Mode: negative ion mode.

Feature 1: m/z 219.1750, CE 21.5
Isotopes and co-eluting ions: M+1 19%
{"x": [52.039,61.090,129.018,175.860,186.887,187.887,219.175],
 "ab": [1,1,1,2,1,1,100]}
Best ion formula, uncertain: C15H23O-. A better scan would help confirm this. tR 285 s.

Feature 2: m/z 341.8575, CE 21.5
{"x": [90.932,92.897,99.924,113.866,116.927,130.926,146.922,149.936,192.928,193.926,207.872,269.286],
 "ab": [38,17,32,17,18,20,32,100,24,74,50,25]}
Likely inorganic or metal-containing ion. tR 285 s.

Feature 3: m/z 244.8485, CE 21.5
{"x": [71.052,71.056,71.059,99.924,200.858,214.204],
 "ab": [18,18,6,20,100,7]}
Likely inorganic or metal-containing ion. tR 285 s.

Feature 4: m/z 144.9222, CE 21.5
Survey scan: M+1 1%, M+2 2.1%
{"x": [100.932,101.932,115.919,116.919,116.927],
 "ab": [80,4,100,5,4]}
Likely inorganic or metal-containing ion. tR 286 s.

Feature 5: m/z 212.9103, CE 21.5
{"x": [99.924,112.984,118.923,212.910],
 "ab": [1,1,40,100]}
Likely inorganic or metal-containing ion. tR 286 s.

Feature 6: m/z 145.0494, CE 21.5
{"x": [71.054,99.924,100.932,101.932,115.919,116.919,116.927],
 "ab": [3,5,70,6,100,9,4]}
Likely inorganic or metal-containing ion. The spectrum may be mixed. tR 286 s.

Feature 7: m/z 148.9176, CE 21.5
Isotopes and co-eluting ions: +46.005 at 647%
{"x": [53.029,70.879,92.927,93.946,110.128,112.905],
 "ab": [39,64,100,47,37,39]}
Likely inorganic or metal-containing ion. tR 286 s.

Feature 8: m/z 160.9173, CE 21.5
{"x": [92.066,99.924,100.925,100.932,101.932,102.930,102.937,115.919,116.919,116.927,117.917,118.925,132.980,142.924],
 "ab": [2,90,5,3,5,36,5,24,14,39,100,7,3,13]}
Likely inorganic or metal-containing ion. The spectrum may be mixed. tR 286 s.

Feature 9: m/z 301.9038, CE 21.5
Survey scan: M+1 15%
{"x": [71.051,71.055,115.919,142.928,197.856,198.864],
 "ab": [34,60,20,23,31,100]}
Likely inorganic or metal-containing ion. tR 286 s.

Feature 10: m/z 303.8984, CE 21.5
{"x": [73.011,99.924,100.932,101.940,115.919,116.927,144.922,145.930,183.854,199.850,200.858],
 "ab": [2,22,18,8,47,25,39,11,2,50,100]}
Likely inorganic or metal-containing ion. tR 287 s.

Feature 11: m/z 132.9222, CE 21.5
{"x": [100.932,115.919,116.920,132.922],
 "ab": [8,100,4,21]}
Likely inorganic or metal-containing ion. A better scan would help confirm this. tR 287 s.

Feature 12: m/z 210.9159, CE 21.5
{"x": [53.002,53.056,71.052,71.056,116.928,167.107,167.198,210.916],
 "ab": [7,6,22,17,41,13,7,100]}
Likely inorganic or metal-containing ion. A better scan would help confirm this. tR 288 s.

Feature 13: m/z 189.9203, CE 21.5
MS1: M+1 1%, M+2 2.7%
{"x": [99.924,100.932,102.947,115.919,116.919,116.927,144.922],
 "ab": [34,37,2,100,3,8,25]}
Likely inorganic or metal-containing ion. tR 288 s.

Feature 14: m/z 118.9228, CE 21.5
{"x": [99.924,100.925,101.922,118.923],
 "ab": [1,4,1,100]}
Likely inorganic or metal-containing ion. tR 289 s.

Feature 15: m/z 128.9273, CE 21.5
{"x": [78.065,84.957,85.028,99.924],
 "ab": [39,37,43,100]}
Likely inorganic or metal-containing ion. A better scan would help confirm this. The spectrum may be mixed. tR 289 s.

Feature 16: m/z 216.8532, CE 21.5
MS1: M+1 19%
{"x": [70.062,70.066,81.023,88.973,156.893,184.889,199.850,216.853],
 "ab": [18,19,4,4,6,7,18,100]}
Likely inorganic or metal-containing ion. A better scan would help confirm this. tR 289 s.

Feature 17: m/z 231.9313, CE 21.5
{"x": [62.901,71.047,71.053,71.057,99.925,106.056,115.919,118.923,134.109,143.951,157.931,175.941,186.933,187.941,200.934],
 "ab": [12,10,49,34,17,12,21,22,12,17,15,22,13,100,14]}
Likely inorganic or metal-containing ion. tR 290 s.

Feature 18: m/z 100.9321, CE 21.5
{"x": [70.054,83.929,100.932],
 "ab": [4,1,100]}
Likely inorganic or metal-containing ion. A better scan would help confirm this. tR 290 s.

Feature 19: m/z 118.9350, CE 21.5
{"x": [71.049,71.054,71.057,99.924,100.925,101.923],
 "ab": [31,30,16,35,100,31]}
Likely inorganic or metal-containing ion. The spectrum may be mixed. tR 291 s.

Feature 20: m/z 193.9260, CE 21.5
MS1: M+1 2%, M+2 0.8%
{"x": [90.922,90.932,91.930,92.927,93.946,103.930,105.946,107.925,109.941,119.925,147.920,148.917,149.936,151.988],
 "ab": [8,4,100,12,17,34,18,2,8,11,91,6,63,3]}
Likely inorganic or metal-containing ion. tR 292 s.

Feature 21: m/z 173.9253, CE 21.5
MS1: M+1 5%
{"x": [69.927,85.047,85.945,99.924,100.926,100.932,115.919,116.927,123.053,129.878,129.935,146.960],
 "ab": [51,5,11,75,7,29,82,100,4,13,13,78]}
Likely inorganic or metal-containing ion. tR 292 s.

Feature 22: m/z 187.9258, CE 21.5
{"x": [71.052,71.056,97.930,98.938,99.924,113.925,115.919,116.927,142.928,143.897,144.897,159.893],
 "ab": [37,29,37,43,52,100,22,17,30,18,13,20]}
Likely inorganic or metal-containing ion. tR 293 s.

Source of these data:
Source: Solanum lycopersicum
Acquired on: Thermo Q Exactive Plus Orbitrap
Preparation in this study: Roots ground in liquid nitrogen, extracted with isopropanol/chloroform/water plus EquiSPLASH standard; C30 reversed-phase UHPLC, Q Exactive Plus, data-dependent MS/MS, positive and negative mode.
This injection: method: C30 reversed phase, negative mode; strain: Moneymaker; material: roots; treatment: control (no waterlogging); extract: isopropanol/chloroform/methanol lipid extraction
Study: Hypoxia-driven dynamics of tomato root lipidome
